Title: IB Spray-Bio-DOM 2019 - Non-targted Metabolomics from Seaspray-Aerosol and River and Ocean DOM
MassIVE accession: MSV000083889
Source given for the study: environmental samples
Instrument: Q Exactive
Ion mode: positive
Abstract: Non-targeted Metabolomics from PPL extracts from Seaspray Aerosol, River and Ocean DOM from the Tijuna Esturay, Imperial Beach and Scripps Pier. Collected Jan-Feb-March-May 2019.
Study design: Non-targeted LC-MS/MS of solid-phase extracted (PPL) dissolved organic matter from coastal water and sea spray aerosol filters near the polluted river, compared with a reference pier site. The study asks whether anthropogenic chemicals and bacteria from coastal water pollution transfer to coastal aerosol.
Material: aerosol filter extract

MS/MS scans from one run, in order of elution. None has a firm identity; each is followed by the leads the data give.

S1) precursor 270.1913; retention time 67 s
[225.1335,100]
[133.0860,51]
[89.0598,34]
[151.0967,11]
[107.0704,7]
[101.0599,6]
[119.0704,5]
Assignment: Assigned ions: 225.1335 C9H21O6+, 133.0860 C6H13O3+, 89.0598 C4H9O2+. Tentative composition C11H28NO6+. Estimated probability 0.51.

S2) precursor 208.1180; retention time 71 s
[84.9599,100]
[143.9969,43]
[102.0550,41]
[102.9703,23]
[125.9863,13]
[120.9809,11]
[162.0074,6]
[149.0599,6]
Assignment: Tentative composition C8H18NO5+. This ion alone may not settle the call. Some main peaks are unassigned, so the spectrum may be mixed.

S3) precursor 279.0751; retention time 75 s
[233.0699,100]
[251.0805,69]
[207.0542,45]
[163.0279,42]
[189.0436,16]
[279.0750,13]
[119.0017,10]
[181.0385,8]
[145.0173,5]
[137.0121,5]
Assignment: Reads as metal adduct ion. Estimated probability 0.60.

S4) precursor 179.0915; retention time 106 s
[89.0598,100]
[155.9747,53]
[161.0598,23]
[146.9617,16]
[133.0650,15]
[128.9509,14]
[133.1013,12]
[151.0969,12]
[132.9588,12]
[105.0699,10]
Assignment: Peaks explained: 151.0969 C6H15O4+, 89.0598 C4H9O2+. Tentative composition C7H15O5+.

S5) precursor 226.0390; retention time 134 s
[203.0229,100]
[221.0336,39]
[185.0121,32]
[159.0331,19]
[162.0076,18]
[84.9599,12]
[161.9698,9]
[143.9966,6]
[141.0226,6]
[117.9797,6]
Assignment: Reads as calcium adduct ion (CaC8H12NO4+). Estimated probability 0.88.

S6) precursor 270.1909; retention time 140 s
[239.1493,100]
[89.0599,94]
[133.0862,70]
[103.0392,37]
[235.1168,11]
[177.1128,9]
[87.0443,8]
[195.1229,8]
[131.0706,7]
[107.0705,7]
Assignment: Precursor loses CH5N to 239.1493. Small ions: 107.0705 C4H11O3+.

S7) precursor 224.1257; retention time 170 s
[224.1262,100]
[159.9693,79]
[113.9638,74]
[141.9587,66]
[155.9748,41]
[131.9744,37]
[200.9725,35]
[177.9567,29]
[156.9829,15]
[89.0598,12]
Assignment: Reads as inorganic or metal-containing ion. Estimated probability 0.80.

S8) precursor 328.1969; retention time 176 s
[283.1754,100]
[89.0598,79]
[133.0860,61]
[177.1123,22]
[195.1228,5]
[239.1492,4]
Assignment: Main product ions: 283.1754 C12H27O7+, 89.0598 C4H9O2+. [M+NH4]+ of C13H26O8; a weak lead is O=COCCOCCOCCOCCOCCOCCO or something close to it. Estimated probability 0.52.
Chance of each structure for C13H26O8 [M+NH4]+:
- O=COCCOCCOCCOCCOCCOCCO (0.42)
- not listed (0.58)
